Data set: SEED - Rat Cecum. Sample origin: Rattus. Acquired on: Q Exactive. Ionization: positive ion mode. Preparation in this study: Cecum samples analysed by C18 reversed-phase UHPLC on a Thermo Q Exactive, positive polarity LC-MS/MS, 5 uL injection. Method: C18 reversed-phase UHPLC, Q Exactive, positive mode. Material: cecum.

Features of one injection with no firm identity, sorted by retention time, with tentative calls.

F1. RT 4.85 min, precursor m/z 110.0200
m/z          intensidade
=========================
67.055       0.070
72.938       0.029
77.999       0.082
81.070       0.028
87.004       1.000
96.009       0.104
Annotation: Probably not a sample metabolite as such: magnesium adduct ion, MgC2H4N3O+. This scan alone may not settle the call.

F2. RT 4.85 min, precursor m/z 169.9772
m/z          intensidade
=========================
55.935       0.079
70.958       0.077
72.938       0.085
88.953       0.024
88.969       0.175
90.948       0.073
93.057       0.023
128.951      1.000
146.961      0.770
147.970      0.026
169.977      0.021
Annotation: Likely inorganic or metal-containing ion.

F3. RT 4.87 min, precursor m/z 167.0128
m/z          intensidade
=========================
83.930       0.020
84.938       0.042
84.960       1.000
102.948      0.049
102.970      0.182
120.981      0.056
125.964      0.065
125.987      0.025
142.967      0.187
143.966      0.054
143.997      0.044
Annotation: Likely inorganic or metal-containing ion.

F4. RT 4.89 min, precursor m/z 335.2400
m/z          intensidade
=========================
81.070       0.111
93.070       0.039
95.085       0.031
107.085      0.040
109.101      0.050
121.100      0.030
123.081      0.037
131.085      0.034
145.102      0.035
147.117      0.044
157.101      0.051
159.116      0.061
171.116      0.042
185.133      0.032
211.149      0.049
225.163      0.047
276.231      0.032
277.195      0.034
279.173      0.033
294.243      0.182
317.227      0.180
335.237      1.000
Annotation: Small ions: 159.116 C12H15+, 147.117 C11H15+, 145.102 C11H13+, 131.085 C10H11+, 123.081 C8H11O+, 109.101 C8H13+, 107.085 C8H11+, 95.085 C7H11+, 93.070 C7H9+, 81.070 C6H9+.

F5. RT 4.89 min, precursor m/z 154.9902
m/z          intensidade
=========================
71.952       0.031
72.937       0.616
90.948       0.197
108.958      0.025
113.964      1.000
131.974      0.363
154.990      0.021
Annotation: Likely inorganic or metal-containing ion.

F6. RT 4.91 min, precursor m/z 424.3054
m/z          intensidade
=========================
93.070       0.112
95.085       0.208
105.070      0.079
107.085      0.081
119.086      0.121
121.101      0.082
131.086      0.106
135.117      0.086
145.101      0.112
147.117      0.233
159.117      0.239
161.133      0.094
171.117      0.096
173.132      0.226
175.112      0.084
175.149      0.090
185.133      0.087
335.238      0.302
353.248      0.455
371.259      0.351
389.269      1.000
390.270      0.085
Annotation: [M+NH4]+ of C24H38O5; probably CC(CCC(=O)O)C1CCC2C3C(=O)C(O)C4CC(O)CCC4(C)C3CCC12C or a near isomer. Likely class: Steroids and steroid derivatives.
Annotated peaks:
- 389.269: C24H37O4+ loss of H2O + NH3
- 371.259: C24H35O3+ loss of 2 H2O + NH3
- 353.248: C24H33O2+ loss of H9NO3
- 335.238: C24H31O+ loss of H11NO4
- 185.133: C14H17+
- 175.149: C13H19+
- 175.112: C12H15O+
- 173.132: C13H17+
- 171.117: C13H15+
- 161.133: C12H17+
- 159.117: C12H15+
- 147.117: C11H15+
- 145.101: C11H13+
- 135.117: C10H15+
- 131.086: C10H11+
- 121.101: C9H13+
- 119.086: C9H11+
- 107.085: C8H11+
- 105.070: C8H9+
- 95.085: C7H11+
- 93.070: C7H9+
Possible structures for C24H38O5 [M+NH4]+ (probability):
- CC(CCC(=O)O)C1CCC2C3C(=O)C(O)C4CC(O)CCC4(C)C3CCC12C 0.14
- none of these 0.86

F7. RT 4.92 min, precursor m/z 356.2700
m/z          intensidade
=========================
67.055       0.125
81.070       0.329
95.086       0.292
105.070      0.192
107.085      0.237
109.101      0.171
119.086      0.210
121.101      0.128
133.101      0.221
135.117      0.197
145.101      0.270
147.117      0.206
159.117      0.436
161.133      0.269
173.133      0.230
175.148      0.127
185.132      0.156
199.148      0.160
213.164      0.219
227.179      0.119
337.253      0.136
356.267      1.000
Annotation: Formula candidates: C22H34N3O+ (100% of fragment height). Small ions: 173.133 C13H17+, 161.133 C12H17+, 159.117 C12H15+, 147.117 C11H15+, 145.101 C11H13+, 135.117 C10H15+, 133.101 C10H13+, 121.101 C9H13+, 119.086 C9H11+, 109.101 C8H13+, 107.085 C8H11+, 105.070 C8H9+, 95.086 C7H11+, 81.070 C6H9+, 67.055 C5H7+.

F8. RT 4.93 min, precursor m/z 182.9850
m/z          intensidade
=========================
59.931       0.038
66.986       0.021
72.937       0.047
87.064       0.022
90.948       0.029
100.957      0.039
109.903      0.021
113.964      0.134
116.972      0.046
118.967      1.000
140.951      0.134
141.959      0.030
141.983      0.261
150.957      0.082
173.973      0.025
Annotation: Likely inorganic or metal-containing ion.

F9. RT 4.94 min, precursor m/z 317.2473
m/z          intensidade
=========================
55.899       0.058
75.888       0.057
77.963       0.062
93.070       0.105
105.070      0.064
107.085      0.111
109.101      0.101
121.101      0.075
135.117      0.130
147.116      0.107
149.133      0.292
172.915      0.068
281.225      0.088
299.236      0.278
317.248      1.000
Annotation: [M+H]+ of C21H32O2; a weak lead is pregnenolone, CC(=O)C1CCC2C3CC=C4CC(O)CCC4(C)C3CCC12C or something close to it.
Annotated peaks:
- 317.248: C21H33O2+ (precursor)
- 299.236: C21H31O+ loss of H2O
- 149.133: C11H17+
- 147.116: C11H15+
- 135.117: C10H15+
- 121.101: C9H13+
- 109.101: C8H13+
- 107.085: C8H11+
- 105.070: C8H9+
- 93.070: C7H9+
Possible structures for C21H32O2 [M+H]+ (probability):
- pregnenolone, CC(=O)C1CCC2C3CC=C4CC(O)CCC4(C)C3CCC12C 0.27
- C=CC12CCC(O)CC1=CCC1C2CCC2(C)C1CCC2(C)O 0.11
- Methylstenbolone, CC1=CC2(C)C(CCC3C2CCC2(C)C3CCC2(C)O)CC1=O 0.09
- CC=C1CCC2C3CCC4CC(O)CCC4(C)C3C(=O)CC12C 0.06
- 3-Ethynyl-5alpha-androstane-3beta,17beta-diol, C#CC1(O)CCC2(C)C(CCC3C4CCC(O)C4(C)CCC32)C1 0.05
- none of these 0.42

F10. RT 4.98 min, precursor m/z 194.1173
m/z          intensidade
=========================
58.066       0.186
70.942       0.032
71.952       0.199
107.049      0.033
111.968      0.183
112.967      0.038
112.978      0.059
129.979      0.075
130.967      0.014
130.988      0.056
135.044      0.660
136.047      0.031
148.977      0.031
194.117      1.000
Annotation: Likely formula C11H16NO2 ([M]+, ion C11H16NO2+).
Annotated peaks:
- 194.117: C11H16NO2+ (precursor)
- 135.044: C8H7O2+ loss of C3H9N
- 107.049: C7H7O+ loss of C4H9NO
- 58.066: C3H8N+
Possible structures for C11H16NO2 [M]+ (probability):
- (4-carboxyphenyl)methyl-trimethylazanium, C[N+](C)(C)Cc1ccc(C(=O)O)cc1 0.48
- (3-carboxyphenyl)methyl-trimethylazanium, C[N+](C)(C)Cc1cccc(C(=O)O)c1 0.03
- none of these 0.49

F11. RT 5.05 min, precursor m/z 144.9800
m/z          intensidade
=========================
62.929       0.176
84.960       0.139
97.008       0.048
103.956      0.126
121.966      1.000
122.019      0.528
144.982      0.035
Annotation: Likely inorganic or metal-containing ion.

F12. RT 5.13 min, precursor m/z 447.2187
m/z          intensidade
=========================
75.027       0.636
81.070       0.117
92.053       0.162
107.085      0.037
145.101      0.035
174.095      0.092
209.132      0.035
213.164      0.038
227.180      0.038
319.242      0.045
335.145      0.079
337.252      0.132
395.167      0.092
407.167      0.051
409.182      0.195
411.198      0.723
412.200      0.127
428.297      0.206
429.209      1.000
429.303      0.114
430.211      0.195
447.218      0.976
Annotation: Losses from the precursor: H2O to 429.209, 2 H2O to 411.198. Small ions: 81.070 C6H9+.

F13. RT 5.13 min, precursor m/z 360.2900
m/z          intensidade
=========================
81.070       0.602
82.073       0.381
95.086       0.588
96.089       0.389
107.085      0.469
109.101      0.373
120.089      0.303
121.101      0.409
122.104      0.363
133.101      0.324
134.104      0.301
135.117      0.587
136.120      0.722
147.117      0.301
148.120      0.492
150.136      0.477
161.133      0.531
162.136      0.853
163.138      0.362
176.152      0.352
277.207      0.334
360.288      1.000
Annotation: Ion formula probably C23H38NO2+. This scan alone may not settle the call.

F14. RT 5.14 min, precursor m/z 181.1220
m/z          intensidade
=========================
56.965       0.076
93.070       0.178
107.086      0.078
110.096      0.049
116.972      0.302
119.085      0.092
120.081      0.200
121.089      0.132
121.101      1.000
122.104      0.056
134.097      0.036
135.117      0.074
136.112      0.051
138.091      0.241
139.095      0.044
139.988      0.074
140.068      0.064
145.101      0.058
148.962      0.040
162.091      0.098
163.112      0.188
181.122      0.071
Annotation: Losses from the precursor: H2O to 163.112, C2H4O2 to 121.101. Small ions: 163.112 C11H15O+, 138.091 C8H12NO+, 136.112 C9H14N+, 135.117 C10H15+, 121.101 C9H13+, 120.081 C8H10N+, 119.085 C9H11+, 107.086 C8H11+, 93.070 C7H9+.

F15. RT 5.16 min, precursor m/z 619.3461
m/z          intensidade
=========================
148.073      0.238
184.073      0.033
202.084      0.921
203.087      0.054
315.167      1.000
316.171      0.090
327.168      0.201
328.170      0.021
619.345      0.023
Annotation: [M+Na]+ of C33H48N4O6, probably Stercobilinogen, CCC1C(=O)NC(Cc2[nH]c(Cc3[nH]c(CC4NC(=O)C(C)C4CC)c(C)c3CCC(=O)O)c(CCC(=O)O)c2C)C1C.
Annotated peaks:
- 619.345: C33H48N4NaO6+ (precursor)
- 327.168: C17H24N2NaO3+
- 202.084: C10H13NNaO2+
- 148.073: C7H11NNaO+
Possible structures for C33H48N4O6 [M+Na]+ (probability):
- Stercobilinogen, CCC1C(=O)NC(Cc2[nH]c(Cc3[nH]c(CC4NC(=O)C(C)C4CC)c(C)c3CCC(=O)O)c(CCC(=O)O)c2C)C1C 0.77
- none of these 0.23

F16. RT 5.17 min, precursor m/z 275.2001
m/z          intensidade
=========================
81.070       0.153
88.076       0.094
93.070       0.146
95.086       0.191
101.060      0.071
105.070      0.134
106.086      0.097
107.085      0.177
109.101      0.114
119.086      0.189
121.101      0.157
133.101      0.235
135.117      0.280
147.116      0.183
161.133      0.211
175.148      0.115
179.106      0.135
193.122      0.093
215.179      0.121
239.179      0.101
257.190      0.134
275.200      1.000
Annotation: Losses from the precursor: H2O to 257.190, 2 H2O to 239.179, C2H4O2 to 215.179. Small ions: 161.133 C12H17+, 147.116 C11H15+, 135.117 C10H15+, 133.101 C10H13+, 121.101 C9H13+, 119.086 C9H11+, 109.101 C8H13+, 107.085 C8H11+, 105.070 C8H9+, 101.060 C5H9O2+, 95.086 C7H11+, 93.070 C7H9+, 81.070 C6H9+.

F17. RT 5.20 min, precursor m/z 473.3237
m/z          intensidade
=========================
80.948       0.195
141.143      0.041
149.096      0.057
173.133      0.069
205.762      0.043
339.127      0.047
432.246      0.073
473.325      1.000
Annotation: Ion formula probably C29H45O5+. This scan alone may not settle the call.

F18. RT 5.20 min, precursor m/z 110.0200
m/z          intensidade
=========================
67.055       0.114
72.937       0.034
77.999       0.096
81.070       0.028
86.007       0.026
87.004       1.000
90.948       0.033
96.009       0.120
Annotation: Probably not a sample metabolite as such: magnesium adduct ion, MgC2H4N3O+. This scan alone may not settle the call.

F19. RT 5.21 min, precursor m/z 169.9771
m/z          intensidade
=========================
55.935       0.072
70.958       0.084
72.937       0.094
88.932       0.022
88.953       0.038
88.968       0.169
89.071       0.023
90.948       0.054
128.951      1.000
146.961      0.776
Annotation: Likely inorganic or metal-containing ion.

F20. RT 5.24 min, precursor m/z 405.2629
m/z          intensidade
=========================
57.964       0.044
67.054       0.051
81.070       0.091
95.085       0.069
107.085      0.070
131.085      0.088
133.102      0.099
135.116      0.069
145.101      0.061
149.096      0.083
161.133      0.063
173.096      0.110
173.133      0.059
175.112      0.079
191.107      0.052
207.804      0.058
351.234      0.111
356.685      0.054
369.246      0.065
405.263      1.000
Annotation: Composition C24H37O5+; not identified further. Likely class: Steroids and steroid derivatives.
Annotated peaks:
- 405.263: C24H37O5+ (precursor)
- 191.107: C12H15O2+
- 175.112: C12H15O+
- 173.133: C13H17+
- 173.096: C12H13O+
- 161.133: C12H17+
- 149.096: C10H13O+
- 145.101: C11H13+
- 135.116: C10H15+
- 133.102: C10H13+
- 131.085: C10H11+
- 107.085: C8H11+
- 95.085: C7H11+
- 81.070: C6H9+
- 67.054: C5H7+

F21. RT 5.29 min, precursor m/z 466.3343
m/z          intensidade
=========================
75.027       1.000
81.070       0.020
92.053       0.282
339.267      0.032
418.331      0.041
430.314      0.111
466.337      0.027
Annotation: [M+H]+ of C27H47NO3S; a weak lead is CSCCNC(=O)CCC(C)C1CCC2C3C(O)CC4CC(O)CCC4(C)C3CCC12C or something close to it. Likely class: Steroids and steroid derivatives.
Annotated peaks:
- 466.337: C27H48NO3S+ (precursor)
- 430.314: C27H44NOS+ loss of 2 H2O
- 418.331: C26H44NO3+ loss of CH4S
- 92.053: C3H10NS+
- 75.027: C3H7S+
Possible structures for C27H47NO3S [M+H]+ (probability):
- CSCCNC(=O)CCC(C)C1CCC2C3C(O)CC4CC(O)CCC4(C)C3CCC12C 0.20
- CSCCNC(=O)CCC(C)C1CCC2C3CCC4CC(O)CCC4(C)C3CC(O)C12C 0.08
- CSCCNC(=O)CCC(C)C1CCC2C3CC(O)C4CC(O)CCC4(C)C3CCC12C (in silico) 0.05
- none of these 0.67

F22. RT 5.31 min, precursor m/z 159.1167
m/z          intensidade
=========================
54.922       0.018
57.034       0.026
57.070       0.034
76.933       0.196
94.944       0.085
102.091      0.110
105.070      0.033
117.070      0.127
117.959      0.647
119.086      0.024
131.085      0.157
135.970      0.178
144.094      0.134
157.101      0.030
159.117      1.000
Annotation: Composition C12H15+; not identified further. This scan alone may not settle the call.
